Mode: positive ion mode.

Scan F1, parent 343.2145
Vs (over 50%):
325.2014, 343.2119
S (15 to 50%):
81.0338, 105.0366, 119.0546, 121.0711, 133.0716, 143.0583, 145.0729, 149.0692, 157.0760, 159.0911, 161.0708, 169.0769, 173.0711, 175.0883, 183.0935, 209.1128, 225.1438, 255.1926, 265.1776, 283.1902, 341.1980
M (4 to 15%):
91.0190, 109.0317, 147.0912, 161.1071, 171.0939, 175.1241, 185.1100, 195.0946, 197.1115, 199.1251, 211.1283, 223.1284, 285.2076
Low-mass fragments fit 161.1071 C10H13N2+, 157.0760 C10H9N2+, 81.0338 C5H5O+. It comes off at 5.0 min.

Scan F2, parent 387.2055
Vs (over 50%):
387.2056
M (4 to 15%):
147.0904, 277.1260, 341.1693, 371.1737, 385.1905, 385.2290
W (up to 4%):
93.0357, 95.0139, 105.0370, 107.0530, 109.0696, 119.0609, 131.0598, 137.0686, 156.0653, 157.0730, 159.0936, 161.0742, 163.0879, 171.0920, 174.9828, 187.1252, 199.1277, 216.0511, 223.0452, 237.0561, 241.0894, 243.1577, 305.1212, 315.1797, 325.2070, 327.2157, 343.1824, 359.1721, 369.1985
Low-mass fragments fit 171.0920 C11H11N2+, 156.0653 C7H10NO3+, 131.0598 C8H7N2+, 119.0609 C7H7N2+. It comes off at 5.1 min.

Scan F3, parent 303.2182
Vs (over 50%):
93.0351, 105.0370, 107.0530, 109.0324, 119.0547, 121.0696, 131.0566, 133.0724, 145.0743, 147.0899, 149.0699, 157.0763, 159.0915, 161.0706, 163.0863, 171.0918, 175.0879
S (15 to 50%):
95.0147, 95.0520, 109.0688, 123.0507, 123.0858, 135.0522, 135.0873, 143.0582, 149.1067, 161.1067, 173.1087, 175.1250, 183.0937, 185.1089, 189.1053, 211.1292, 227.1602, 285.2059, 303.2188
Losses from the precursor: H2O to 285.2059. Low-mass fragments fit 171.0918 C11H11N2+, 157.0763 C10H9N2+. It comes off at 5.1 min.

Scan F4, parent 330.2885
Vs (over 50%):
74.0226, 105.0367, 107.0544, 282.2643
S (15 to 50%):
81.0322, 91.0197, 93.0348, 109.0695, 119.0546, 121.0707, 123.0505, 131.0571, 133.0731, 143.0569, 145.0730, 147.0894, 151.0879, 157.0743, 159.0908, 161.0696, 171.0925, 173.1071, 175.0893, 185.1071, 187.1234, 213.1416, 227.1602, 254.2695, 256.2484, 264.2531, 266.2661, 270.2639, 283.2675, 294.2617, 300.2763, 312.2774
Losses from the precursor: H2O to 312.2774, CH2O to 300.2763. Low-mass fragments fit 173.1071 C11H13N2+. It comes off at 5.2 min.

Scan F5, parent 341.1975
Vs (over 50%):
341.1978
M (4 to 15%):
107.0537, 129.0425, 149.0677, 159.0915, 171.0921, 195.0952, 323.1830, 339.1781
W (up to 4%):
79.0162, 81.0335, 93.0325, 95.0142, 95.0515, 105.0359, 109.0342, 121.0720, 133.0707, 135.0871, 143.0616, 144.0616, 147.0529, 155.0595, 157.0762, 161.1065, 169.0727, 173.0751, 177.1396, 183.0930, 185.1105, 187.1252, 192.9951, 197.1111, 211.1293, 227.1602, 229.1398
Low-mass fragments fit 171.0921 C11H11N2+, 157.0762 C10H9N2+, 81.0335 C5H5O+. It comes off at 5.2 min.

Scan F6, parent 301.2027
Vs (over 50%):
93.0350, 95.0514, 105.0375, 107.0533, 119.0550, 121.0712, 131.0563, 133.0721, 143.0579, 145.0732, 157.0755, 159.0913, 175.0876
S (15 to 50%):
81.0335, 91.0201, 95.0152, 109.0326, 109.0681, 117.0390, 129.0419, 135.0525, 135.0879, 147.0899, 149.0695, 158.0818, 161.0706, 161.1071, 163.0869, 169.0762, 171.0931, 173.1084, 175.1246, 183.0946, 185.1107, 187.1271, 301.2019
Low-mass fragments fit 161.1071 C10H13N2+, 157.0755 C10H9N2+, 81.0335 C5H5O+. It comes off at 5.2 min.

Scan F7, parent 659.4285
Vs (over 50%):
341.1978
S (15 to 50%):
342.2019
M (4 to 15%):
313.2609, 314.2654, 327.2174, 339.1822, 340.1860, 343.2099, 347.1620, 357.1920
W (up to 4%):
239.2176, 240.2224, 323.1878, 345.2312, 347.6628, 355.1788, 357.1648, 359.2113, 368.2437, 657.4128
Best ion formula, uncertain: C40H60NaO6+. It comes off at 5.2 min.

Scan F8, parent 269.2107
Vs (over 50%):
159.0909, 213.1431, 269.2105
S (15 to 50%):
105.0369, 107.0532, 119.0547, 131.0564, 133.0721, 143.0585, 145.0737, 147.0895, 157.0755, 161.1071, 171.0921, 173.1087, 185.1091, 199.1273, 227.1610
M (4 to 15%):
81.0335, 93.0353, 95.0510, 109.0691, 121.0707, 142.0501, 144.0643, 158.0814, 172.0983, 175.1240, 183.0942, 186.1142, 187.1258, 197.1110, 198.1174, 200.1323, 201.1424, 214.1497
Low-mass fragments fit 81.0335 C5H5O+. It comes off at 5.3 min.

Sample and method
Sample origin: Sarcophyton trocheliophorum
Mass spectrometer: maXis
This injection: extract: dichloromethane-methanol (1:1); latitude and longitude as deposited: 7.08 N, 134.26 E; setting: Turtle Cove; material: soft coral crude extract; method: C18 reverse phase, ESI positive, maXis
Data set: Sarcophyton coral samples from Palau
MassIVE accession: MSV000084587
